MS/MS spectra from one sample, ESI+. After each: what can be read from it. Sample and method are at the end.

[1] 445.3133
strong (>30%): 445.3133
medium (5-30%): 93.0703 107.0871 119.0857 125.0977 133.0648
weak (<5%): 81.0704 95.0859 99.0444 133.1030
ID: Fragments with one fitting formula: 119.0857 C9H11+, 99.0444 C5H7O2+, 95.0859 C7H11+, 93.0703 C7H9+, 81.0704 C6H9+. Candidate ion formulas, none certain: C22H46NaO7+ (score 0.10, explains 72%). It comes off at 4.5 min.

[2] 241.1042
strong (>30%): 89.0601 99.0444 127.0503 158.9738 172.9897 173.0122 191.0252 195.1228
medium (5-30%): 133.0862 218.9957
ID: Fragments with one fitting formula: 133.0862 C6H13O3+, 99.0444 C5H7O2+, 89.0601 C4H9O2+. Commonly read as 133.0862 (polyethylene glycol unit), 89.0601 (polyethylene glycol unit), though other structures fit. It comes off at 0.5 min.

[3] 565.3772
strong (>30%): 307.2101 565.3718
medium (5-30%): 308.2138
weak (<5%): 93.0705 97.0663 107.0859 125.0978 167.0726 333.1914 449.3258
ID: Fragments with one fitting formula: 107.0859 C8H11+, 93.0705 C7H9+. It comes off at 4.0 min.

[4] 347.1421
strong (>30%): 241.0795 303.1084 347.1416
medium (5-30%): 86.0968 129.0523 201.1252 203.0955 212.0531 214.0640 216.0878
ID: Fragments with one fitting formula: 86.0968 C5H12N+. Commonly read as 86.0968 (leucine or isoleucine immonium), though other structures fit. It comes off at 0.6 min.

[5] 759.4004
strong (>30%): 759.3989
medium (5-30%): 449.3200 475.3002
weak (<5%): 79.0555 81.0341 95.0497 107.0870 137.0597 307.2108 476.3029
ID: Fragments with one fitting formula: 95.0497 C6H7O+, 81.0341 C5H5O+. It comes off at 4.2 min.

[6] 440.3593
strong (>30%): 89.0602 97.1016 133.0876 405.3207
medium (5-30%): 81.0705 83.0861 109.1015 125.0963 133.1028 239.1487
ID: Fragments with one fitting formula: 125.0963 C8H13O+, 109.1015 C8H13+, 97.1016 C7H13+, 89.0602 C4H9O2+, 83.0861 C6H11+, 81.0705 C6H9+. Commonly read as 89.0602 (polyethylene glycol unit), though other structures fit. It comes off at 4.4 min.

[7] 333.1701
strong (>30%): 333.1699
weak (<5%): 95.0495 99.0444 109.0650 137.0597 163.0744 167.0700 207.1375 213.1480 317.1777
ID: Fragments with one fitting formula: 109.0650 C7H9O+, 99.0444 C5H7O2+, 95.0495 C6H7O+. Candidate ion formulas, none certain: C19H25O5+ (score 0.29, explains 72%). It comes off at 2.8 min.

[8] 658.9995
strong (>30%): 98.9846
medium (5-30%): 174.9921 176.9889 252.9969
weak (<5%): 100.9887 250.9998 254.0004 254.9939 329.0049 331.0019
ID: Candidate ion formulas, none certain: C15H21N2O23P2+ (score 0.09, explains 96%). It comes off at 4.7 min.

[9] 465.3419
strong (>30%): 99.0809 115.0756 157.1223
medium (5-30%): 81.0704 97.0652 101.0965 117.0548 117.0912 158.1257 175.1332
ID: Ion C24H49O8+, likely [M+H]+ of C24H48O8; structure open. It comes off at 4.9 min.
Structure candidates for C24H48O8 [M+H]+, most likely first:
- C=CCOCC(C)OCC(C)OCC(C)OCC(C)OCC(C)OCC(C)OCC(C)O (in silico) 16%
- CCC(C)(C)C(=O)OCC(C)OCC(C)OCC(C)OCC(C)OCC(C)OCC(C)O 3%
- something else 81%
Annotated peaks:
- m/z 81.0704 C6H9+
- m/z 97.0652 C6H9O+
- m/z 99.0809 C6H11O+
- m/z 101.0965 C6H13O+
- m/z 115.0756 C6H11O2+
- m/z 117.0548 C5H9O3+
- m/z 117.0912 C6H13O2+
- m/z 157.1223 C9H17O2+
- m/z 175.1332 C9H19O3+

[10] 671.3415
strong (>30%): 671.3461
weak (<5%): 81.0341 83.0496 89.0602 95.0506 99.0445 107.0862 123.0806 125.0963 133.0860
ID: Fragments with one fitting formula: 133.0860 C6H13O3+, 125.0963 C8H13O+, 107.0862 C8H11+, 99.0445 C5H7O2+, 89.0602 C4H9O2+, 83.0496 C5H7O+, 81.0341 C5H5O+. Commonly read as 133.0860 (polyethylene glycol unit), 89.0602 (polyethylene glycol unit), though other structures fit. It comes off at 4.1 min.

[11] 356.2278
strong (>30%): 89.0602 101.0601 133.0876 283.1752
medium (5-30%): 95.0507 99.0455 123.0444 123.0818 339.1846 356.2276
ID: Tentative composition C15H34NO8+. A better scan would help confirm this. It comes off at 2.0 min.

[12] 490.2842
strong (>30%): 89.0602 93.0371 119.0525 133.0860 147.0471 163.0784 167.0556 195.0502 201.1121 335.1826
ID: Fragments with one fitting formula: 133.0860 C6H13O3+, 89.0602 C4H9O2+. Commonly read as 133.0860 (polyethylene glycol unit), 89.0602 (polyethylene glycol unit), though other structures fit. Candidate ion formulas, none certain: C24H44NO7S+ (score 0.23, explains 91%). It comes off at 4.1 min.

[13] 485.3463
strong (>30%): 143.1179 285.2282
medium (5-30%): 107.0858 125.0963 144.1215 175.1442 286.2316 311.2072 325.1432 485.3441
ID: Fragments with one fitting formula: 143.1179 C7H15N2O+, 125.0963 C8H13O+, 107.0858 C8H11+. It comes off at 3.8 min.

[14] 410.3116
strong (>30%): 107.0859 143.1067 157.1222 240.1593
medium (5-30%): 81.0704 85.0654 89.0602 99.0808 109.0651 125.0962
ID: Fragments with one fitting formula: 157.1222 C9H17O2+, 143.1067 C8H15O2+, 125.0962 C8H13O+, 109.0651 C7H9O+, 107.0859 C8H11+, 99.0808 C6H11O+, 89.0602 C4H9O2+, 85.0654 C5H9O+, 81.0704 C6H9+. Commonly read as 89.0602 (polyethylene glycol unit), though other structures fit. Candidate ion formulas, none certain: C20H44NO7+ (score 0.35, explains 82%). It comes off at 4.2 min.

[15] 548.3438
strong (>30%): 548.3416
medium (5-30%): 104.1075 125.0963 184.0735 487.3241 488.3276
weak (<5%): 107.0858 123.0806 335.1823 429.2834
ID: Fragments with one fitting formula: 125.0963 C8H13O+, 107.0858 C8H11+, 104.1075 C5H14NO+. Commonly read as 104.1075 (choline), though other structures fit. It comes off at 4.0 min.

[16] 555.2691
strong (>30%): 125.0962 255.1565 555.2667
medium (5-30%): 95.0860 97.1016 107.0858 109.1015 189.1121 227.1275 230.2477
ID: Fragments with one fitting formula: 125.0962 C8H13O+, 109.1015 C8H13+, 107.0858 C8H11+, 97.1016 C7H13+, 95.0860 C7H11+. It comes off at 4.8 min.

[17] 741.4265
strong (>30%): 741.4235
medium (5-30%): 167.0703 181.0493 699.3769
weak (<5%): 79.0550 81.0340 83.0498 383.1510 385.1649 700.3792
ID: Fragments with one fitting formula: 83.0498 C5H7O+, 81.0340 C5H5O+. It comes off at 3.2 min.

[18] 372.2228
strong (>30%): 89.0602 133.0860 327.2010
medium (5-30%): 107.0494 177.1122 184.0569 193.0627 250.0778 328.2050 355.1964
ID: Tentative composition C15H34NO9+. It comes off at 2.2 min.
Structure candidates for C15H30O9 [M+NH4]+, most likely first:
- O=C(O)CCOCCOCCOCCOCCOCCOCCO 19%
- O=COCCOCCOCCOCCOCCOCCOCCO (in silico) 5%
- something else 76%
Annotated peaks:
- m/z 89.0602 C4H9O2+
- m/z 107.0494 C7H7O+
- m/z 133.0860 C6H13O3+
- m/z 177.1122 C8H17O4+
- m/z 327.2010 C14H31O8+ loss of CH3NO
- m/z 355.1964 C15H31O9+ loss of NH3

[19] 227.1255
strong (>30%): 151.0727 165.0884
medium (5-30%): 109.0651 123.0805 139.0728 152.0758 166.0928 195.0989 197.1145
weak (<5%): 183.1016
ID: Neutral losses: CH4O to 195.0989. Candidate ion formulas, none certain: C10H20NaO4+ (score 0.22, explains 83%). It comes off at 1.5 min.

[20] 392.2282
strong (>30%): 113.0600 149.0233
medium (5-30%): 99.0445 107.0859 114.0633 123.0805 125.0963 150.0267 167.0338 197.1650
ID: Fragments with one fitting formula: 125.0963 C8H13O+, 113.0600 C6H9O2+, 107.0859 C8H11+, 99.0445 C5H7O2+. It comes off at 4.3 min.

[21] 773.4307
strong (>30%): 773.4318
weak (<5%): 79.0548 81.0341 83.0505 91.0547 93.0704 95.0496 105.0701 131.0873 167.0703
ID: Fragments with one fitting formula: 105.0701 C8H9+, 95.0496 C6H7O+, 93.0704 C7H9+, 91.0547 C7H7+, 81.0341 C5H5O+, 79.0548 C6H7+. Commonly read as 91.0547 (benzyl or tropylium), though other structures fit. It comes off at 3.4 min.

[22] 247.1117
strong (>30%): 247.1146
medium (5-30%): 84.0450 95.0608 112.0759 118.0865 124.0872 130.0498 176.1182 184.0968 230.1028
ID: Fragments with one fitting formula: 130.0498 C5H8NO3+, 118.0865 C5H12NO2+, 112.0759 C6H10NO+, 95.0608 C5H7N2+, 84.0450 C4H6NO+. Commonly read as 84.0450 (glutamate or glutamine fragment), though other structures fit. It comes off at 0.6 min.

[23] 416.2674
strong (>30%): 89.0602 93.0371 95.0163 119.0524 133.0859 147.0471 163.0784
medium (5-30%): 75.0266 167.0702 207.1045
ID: Fragments with one fitting formula: 133.0859 C6H13O3+, 89.0602 C4H9O2+. Commonly read as 133.0859 (polyethylene glycol unit), 89.0602 (polyethylene glycol unit), though other structures fit. It comes off at 3.0 min.

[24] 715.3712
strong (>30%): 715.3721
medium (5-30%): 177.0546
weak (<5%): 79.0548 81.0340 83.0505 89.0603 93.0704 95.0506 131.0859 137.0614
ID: Fragments with one fitting formula: 131.0859 C10H11+, 93.0704 C7H9+, 89.0603 C4H9O2+, 81.0340 C5H5O+, 79.0548 C6H7+. Commonly read as 89.0603 (polyethylene glycol unit), though other structures fit. It comes off at 4.2 min.

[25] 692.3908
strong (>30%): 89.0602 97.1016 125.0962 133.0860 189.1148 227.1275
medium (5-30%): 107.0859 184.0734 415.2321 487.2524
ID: Fragments with one fitting formula: 133.0860 C6H13O3+, 125.0962 C8H13O+, 107.0859 C8H11+, 97.1016 C7H13+, 89.0602 C4H9O2+. Commonly read as 133.0860 (polyethylene glycol unit), 89.0602 (polyethylene glycol unit), though other structures fit. It comes off at 4.7 min.

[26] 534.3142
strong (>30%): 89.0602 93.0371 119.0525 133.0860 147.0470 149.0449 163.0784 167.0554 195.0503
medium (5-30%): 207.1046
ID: Fragments with one fitting formula: 149.0449 C5H9O5+, 133.0860 C6H13O3+, 89.0602 C4H9O2+. Commonly read as 133.0860 (polyethylene glycol unit), 89.0602 (polyethylene glycol unit), though other structures fit. It comes off at 4.1 min.

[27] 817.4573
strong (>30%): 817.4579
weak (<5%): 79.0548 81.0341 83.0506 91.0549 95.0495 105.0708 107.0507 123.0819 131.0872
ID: Fragments with one fitting formula: 95.0495 C6H7O+, 91.0549 C7H7+, 81.0341 C5H5O+, 79.0548 C6H7+. Commonly read as 91.0549 (benzyl or tropylium), though other structures fit. It comes off at 3.4 min.

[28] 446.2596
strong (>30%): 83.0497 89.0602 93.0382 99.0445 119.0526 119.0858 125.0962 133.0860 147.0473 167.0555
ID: Fragments with one fitting formula: 133.0860 C6H13O3+, 125.0962 C8H13O+, 119.0858 C9H11+, 99.0445 C5H7O2+, 89.0602 C4H9O2+, 83.0497 C5H7O+. Commonly read as 133.0860 (polyethylene glycol unit), 89.0602 (polyethylene glycol unit), though other structures fit. It comes off at 4.0 min.

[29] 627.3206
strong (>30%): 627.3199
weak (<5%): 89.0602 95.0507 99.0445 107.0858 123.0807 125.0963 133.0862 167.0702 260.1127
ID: Fragments with one fitting formula: 133.0862 C6H13O3+, 125.0963 C8H13O+, 107.0858 C8H11+, 99.0445 C5H7O2+, 89.0602 C4H9O2+. Commonly read as 133.0862 (polyethylene glycol unit), 89.0602 (polyethylene glycol unit), though other structures fit. It comes off at 4.1 min.

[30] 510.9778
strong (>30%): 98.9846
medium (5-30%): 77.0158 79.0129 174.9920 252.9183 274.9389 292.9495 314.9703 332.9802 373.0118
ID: Reads as inorganic or metal-containing ion. It comes off at 4.7 min.

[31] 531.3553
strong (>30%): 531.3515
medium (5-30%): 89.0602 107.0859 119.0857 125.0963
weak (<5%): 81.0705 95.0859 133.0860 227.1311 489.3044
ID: Fragments with one fitting formula: 133.0860 C6H13O3+, 125.0963 C8H13O+, 119.0857 C9H11+, 107.0859 C8H11+, 95.0859 C7H11+, 89.0602 C4H9O2+, 81.0705 C6H9+. Commonly read as 133.0860 (polyethylene glycol unit), 89.0602 (polyethylene glycol unit), though other structures fit. It comes off at 4.9 min.

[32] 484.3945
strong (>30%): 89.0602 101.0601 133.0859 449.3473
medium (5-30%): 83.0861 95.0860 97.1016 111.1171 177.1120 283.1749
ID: Fragments with one fitting formula: 133.0859 C6H13O3+, 111.1171 C8H15+, 101.0601 C5H9O2+, 97.1016 C7H13+, 95.0860 C7H11+, 89.0602 C4H9O2+, 83.0861 C6H11+. Commonly read as 133.0859 (polyethylene glycol unit), 89.0602 (polyethylene glycol unit), though other structures fit. It comes off at 4.5 min.

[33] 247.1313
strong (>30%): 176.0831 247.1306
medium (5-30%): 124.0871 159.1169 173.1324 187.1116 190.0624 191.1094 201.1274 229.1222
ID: Tentative composition C13H20NaO3+. This ion alone may not settle the call. It comes off at 3.2 min.
Annotated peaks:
- m/z 159.1169 C12H15+ loss of CH5NaO3
- m/z 173.1324 C13H17+ loss of H3NaO3
- m/z 187.1116 C13H15O+ loss of H5NaO2
- m/z 247.1306 precursor

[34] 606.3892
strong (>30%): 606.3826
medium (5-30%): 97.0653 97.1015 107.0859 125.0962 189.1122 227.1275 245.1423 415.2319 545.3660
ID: Fragments with one fitting formula: 125.0962 C8H13O+, 107.0859 C8H11+, 97.1015 C7H13+, 97.0653 C6H9O+. It comes off at 4.3 min.

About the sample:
Study organism: Bike
Instrument: Q Exactive
Study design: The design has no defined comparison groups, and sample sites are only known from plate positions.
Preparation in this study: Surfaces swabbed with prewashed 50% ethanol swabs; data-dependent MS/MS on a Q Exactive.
Setting: bike and helmet surfaces
Material: swab of bike, helmet or lock surface
Extract: 50% ethanol swab
Title: Wide MS Course Human Habitat Group 1
